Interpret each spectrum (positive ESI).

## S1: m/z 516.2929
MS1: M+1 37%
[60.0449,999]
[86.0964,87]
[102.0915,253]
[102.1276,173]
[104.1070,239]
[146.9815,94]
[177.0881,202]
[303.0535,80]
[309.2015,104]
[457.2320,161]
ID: By mass alone: 104.1070 C5H14NO+, 102.1276 C6H16N+, 102.0915 C5H12NO+, 86.0964 C5H12N+, 60.0449 C2H6NO+. Possible markers: 104.1070 (choline). No confident formula. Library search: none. Eluted at 385 s. CE 40.

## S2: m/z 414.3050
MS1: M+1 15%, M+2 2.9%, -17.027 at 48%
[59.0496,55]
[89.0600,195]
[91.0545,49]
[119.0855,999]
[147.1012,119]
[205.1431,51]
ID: Fragment formulas: 147.1012 C7H15O3+, 119.0855 C9H11+, 89.0600 C4H9O2+. Likely formula C19H40O8 ([M+NH4]+, ion C19H44NO8+). Confidence 0.75. Eluted at 385 s. CE 40.

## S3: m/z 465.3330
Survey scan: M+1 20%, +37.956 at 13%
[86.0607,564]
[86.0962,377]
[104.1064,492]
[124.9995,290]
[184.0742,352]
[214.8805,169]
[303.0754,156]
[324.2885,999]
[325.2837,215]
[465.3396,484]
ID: By mass alone: 86.0962 C5H12N+, 86.0607 C4H8NO+. No confident formula. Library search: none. Eluted at 385 s. CE 40.

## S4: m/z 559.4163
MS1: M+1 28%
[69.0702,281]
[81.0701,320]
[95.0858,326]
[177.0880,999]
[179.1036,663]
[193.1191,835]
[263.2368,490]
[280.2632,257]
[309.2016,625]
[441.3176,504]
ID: By mass alone: 95.0858 C7H11+, 81.0701 C6H9+, 69.0702 C5H9+. No confident formula. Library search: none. Eluted at 385 s. CE 40.

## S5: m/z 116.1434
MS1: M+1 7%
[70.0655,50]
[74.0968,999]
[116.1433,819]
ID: Precursor loses C3H6 to 74.0968. Likely formula C7H17N ([M+H]+, ion C7H18N+). Class: Organonitrogen compounds. Confidence 0.89. Eluted at 386 s. CE 40.
Chance of each structure for C7H17N [M+H]+: Butylisopropylamine, CCCCNC(C)C (17%); methanidyl(dipropyl)azanium, [CH2-][NH+](CCC)CCC (3%); other (80%)

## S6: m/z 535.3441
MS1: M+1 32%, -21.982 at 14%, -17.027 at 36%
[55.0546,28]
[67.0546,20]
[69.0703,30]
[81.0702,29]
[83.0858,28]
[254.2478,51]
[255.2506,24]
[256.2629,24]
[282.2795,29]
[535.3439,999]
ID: By mass alone: 83.0858 C6H11+, 81.0702 C6H9+, 69.0703 C5H9+, 67.0546 C5H7+, 55.0546 C4H7+. No confident formula. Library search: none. Eluted at 386 s. CE 40.

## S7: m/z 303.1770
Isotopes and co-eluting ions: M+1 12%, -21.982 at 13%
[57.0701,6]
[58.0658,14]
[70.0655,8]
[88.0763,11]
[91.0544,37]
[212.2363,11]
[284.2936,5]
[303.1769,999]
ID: By mass alone: 91.0544 C7H7+, 88.0763 C4H10NO+, 70.0655 C4H8N+, 57.0701 C4H9+. Possible markers: 91.0544 (benzyl or tropylium), 70.0655 (proline immonium). No confident formula. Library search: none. Eluted at 386 s. CE 40.

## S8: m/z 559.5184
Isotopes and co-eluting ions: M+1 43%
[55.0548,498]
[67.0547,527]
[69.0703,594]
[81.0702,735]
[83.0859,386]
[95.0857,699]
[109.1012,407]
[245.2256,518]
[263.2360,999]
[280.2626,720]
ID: Peaks explained: 245.2256 C18H29+, 95.0857 C7H11+, 81.0702 C6H9+, 69.0703 C5H9+, 67.0547 C5H7+, 55.0548 C4H7+. Composition C36H67N2O2+; not identified further. Class: Fatty Acyls. Confidence 0.99. Eluted at 386 s. CE 40.

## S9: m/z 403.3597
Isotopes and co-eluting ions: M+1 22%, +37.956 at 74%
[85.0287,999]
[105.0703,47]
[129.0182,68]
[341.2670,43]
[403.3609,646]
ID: By mass alone: 129.0182 C5H5O4+, 85.0287 C4H5O2+. No confident formula. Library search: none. Eluted at 386 s. CE 40.

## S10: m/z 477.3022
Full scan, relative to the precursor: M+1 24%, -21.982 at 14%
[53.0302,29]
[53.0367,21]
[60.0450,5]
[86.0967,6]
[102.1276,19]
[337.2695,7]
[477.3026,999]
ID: By mass alone: 102.1276 C6H16N+, 86.0967 C5H12N+, 60.0450 C2H6NO+. Possible markers: 86.0967 (leucine or isoleucine immonium). No confident formula. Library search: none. Eluted at 387 s. CE 40.

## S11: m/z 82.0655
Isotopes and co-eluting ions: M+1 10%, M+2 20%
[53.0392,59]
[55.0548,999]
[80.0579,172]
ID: Precursor loses HCN to 55.0548. Peaks explained: 55.0548 C4H7+, 53.0392 C4H5+. Ion formula probably C5H8N+. Confidence 0.64. Eluted at 387 s. CE 40.

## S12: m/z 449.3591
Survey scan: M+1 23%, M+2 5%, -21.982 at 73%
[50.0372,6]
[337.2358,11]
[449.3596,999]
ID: Likely formula C26H50O4 ([M+Na]+, ion C26H50NaO4+). Class: Fatty Acyls. Confidence 0.78. Eluted at 387 s. CE 40.
Chance of each structure for C26H50O4 [M+Na]+: bis (2ethylhexyl) sebacate, CCCCC(CC)COC(=O)CCCCCCCCC(=O)OCC(CC)CCCC (16%); Dioctyl sebacate, CCCCCCCCOC(=O)CCCCCCCCC(=O)OCCCCCCCC (12%); bis(6-methylheptyl) decanedioate, CC(C)CCCCCOC(=O)CCCCCCCCC(=O)OCCCCCC(C)C (7%); other (65%)

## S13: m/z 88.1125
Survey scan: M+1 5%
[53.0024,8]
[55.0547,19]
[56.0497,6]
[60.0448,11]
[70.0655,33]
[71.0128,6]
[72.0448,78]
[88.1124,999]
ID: No confident formula. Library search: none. Eluted at 387 s. CE 40.

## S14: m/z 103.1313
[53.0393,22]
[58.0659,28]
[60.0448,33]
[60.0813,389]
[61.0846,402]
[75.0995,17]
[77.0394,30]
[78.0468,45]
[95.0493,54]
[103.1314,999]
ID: Precursor loses C3H6 to 61.0846. No confident formula. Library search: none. Eluted at 388 s. CE 40.

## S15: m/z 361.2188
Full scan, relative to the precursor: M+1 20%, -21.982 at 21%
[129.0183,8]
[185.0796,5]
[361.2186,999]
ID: Likely formula C16H34O7 ([M+Na]+, ion C16H34NaO7+). Class: Organooxygen compounds. This ion alone may not settle the call. Confidence 0.81. Eluted at 388 s. CE 40.

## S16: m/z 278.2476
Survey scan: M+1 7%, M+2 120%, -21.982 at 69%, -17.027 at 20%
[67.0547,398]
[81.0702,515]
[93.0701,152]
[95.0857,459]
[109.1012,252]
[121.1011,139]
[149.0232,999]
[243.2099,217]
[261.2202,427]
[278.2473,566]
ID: Fragment formulas: 95.0857 C7H11+, 81.0702 C6H9+. Ion formula probably C18H32NO+. Confidence 0.88. Eluted at 388 s. CE 40.

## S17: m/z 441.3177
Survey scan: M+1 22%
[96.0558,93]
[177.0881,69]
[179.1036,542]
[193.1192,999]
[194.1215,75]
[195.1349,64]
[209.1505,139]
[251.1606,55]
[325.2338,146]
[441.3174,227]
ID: By mass alone: 96.0558 C4H6N3+. Tentative formulas, best first: C21H41N6O4+, score 0.16. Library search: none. Eluted at 388 s. CE 40.

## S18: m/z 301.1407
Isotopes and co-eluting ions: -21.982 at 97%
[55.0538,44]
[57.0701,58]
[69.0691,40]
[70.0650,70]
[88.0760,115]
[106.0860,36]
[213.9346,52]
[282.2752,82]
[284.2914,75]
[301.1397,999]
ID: By mass alone: 106.0860 C4H12NO2+, 88.0760 C4H10NO+, 70.0650 C4H8N+, 57.0701 C4H9+, 55.0538 C4H7+. Possible markers: 70.0650 (proline immonium). No confident formula. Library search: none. Eluted at 388 s. CE 40.

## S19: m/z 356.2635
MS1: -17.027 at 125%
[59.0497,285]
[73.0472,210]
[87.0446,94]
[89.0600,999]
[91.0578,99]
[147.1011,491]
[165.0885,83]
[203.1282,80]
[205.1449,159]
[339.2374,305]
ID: Precursor loses NH3 to 339.2374. Fragments: 339.2374 C16H35O7+, 147.1011 C7H15O3+, 89.0600 C4H9O2+. Likely formula C16H34O7 ([M+NH4]+, ion C16H38NO7+). Class: Organooxygen compounds. Confidence 0.85. Eluted at 388 s. CE 40.

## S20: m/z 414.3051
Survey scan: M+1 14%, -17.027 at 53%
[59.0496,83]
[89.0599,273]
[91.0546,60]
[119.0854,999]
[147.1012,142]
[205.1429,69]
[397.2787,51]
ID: Assigned ions: 147.1012 C7H15O3+, 119.0854 C9H11+, 89.0599 C4H9O2+, 59.0496 C3H7O+. Likely formula C19H40O8 ([M+NH4]+, ion C19H44NO8+). Confidence 0.76. Eluted at 388 s. CE 40.

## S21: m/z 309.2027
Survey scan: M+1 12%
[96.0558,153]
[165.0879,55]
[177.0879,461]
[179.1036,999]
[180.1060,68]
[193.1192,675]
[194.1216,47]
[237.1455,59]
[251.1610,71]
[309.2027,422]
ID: By mass alone: 96.0558 C4H6N3+. Tentative formulas, best first: C14H25N6O2+, score 0.45. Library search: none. Eluted at 388 s. CE 40.

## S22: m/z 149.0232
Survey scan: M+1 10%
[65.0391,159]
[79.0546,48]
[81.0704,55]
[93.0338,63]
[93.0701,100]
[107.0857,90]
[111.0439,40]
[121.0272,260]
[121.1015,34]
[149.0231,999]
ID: Peaks explained: 93.0338 C6H5O+, 65.0391 C5H5+. Composition C8H5O3+; not identified further. Eluted at 388 s. CE 40.

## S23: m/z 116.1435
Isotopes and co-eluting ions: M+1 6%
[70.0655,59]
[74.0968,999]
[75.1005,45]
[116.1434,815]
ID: Precursor loses C3H6 to 74.0968. Likely formula C7H17N ([M+H]+, ion C7H18N+). Class: Organonitrogen compounds. Confidence 0.89. Eluted at 389 s. CE 40.
Chance of each structure for C7H17N [M+H]+: Butylisopropylamine, CCCCNC(C)C (17%); methanidyl(dipropyl)azanium, [CH2-][NH+](CCC)CCC (3%); other (80%)

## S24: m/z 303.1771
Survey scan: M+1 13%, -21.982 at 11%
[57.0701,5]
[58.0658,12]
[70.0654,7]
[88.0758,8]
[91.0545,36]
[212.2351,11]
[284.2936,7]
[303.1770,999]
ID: By mass alone: 91.0545 C7H7+, 88.0758 C4H10NO+, 70.0654 C4H8N+, 57.0701 C4H9+. Possible markers: 91.0545 (benzyl or tropylium), 70.0654 (proline immonium). No confident formula. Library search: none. Eluted at 389 s. CE 40.

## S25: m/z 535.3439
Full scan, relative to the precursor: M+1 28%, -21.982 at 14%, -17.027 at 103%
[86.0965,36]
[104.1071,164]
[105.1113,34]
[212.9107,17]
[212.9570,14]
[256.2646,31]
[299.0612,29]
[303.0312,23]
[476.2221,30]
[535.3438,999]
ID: By mass alone: 104.1071 C5H14NO+, 86.0965 C5H12N+. Possible markers: 104.1071 (choline), 86.0965 (leucine or isoleucine immonium). No confident formula. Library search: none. Eluted at 390 s. CE 40.

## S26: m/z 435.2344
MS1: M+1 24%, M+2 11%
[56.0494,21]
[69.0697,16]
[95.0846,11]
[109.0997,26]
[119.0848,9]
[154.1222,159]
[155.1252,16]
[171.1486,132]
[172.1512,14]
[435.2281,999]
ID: By mass alone: 69.0697 C5H9+, 56.0494 C3H6N+. No confident formula. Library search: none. Eluted at 390 s. CE 40.

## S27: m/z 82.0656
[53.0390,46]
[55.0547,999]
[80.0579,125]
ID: Precursor loses HCN to 55.0547. Fragment formulas: 55.0547 C4H7+, 53.0390 C4H5+. Ion formula probably C5H8N+. Confidence 0.64. Eluted at 390 s. CE 40.

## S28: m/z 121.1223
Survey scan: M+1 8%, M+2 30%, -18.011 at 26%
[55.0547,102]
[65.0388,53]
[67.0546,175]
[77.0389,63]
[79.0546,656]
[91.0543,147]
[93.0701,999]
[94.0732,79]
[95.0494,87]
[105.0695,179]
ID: No confident formula. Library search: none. Eluted at 390 s. CE 40.

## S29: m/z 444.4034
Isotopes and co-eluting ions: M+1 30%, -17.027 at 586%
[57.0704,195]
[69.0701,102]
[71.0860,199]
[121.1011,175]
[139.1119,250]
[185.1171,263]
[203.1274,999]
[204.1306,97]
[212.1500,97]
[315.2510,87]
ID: Peaks explained: 203.1274 C10H19O4+, 185.1171 C10H17O3+, 139.1119 C9H15O+, 121.1011 C9H13+, 71.0860 C5H11+, 57.0704 C4H9+. Likely formula C26H50O4 ([M+NH4]+, ion C26H54NO4+). Class: Fatty Acyls. Confidence 0.89. Eluted at 390 s. CE 40.
Chance of each structure for C26H50O4 [M+NH4]+: bis (2ethylhexyl) sebacate, CCCCC(CC)COC(=O)CCCCCCCCC(=O)OCC(CC)CCCC (22%); Dioctyl sebacate, CCCCCCCCOC(=O)CCCCCCCCC(=O)OCCCCCCCC (8%); other (70%)

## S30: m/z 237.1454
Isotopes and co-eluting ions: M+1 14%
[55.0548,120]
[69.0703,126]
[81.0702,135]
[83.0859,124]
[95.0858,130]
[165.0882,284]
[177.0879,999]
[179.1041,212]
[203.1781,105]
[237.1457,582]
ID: Ion formula probably C12H22NaO3+. This spectrum alone may not be enough to confirm it. Confidence 0.60. Eluted at 391 s. CE 40.

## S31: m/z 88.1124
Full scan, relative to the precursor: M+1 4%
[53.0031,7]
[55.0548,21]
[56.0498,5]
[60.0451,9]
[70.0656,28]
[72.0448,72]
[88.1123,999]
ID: No confident formula. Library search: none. Eluted at 391 s. CE 40.

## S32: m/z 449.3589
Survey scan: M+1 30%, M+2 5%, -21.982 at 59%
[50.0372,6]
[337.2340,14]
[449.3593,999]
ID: Likely formula C26H50O4 ([M+Na]+, ion C26H50NaO4+). Class: Fatty Acyls. Confidence 0.78. Eluted at 391 s. CE 40.
Chance of each structure for C26H50O4 [M+Na]+: bis (2ethylhexyl) sebacate, CCCCC(CC)COC(=O)CCCCCCCCC(=O)OCC(CC)CCCC (16%); Dioctyl sebacate, CCCCCCCCOC(=O)CCCCCCCCC(=O)OCCCCCCCC (12%); bis(6-methylheptyl) decanedioate, CC(C)CCCCCOC(=O)CCCCCCCCC(=O)OCCCCCC(C)C (7%); other (65%)

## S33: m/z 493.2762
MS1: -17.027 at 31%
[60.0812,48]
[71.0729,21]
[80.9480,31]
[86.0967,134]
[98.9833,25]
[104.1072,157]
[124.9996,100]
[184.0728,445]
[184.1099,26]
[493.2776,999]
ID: By mass alone: 104.1072 C5H14NO+, 86.0967 C5H12N+, 60.0812 C3H10N+. Possible markers: 104.1072 (choline). No confident formula. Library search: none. Eluted at 391 s. CE 40.

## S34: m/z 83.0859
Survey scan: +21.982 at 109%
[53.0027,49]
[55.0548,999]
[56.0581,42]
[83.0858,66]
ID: Precursor loses C2H4 to 55.0548. By mass alone: 55.0548 C4H7+. No confident formula. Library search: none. Eluted at 391 s. CE 40.

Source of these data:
Organism: Homo sapiens
Mass spectrometer: Thermo Orbitrap Exploris 120
Sample: method: positive ion mode, C18; material: whole blood; chromatography: Reversed phase; ACQUITY UPLC BEH C18 (100 x 2.1mm,1.7um)
Project: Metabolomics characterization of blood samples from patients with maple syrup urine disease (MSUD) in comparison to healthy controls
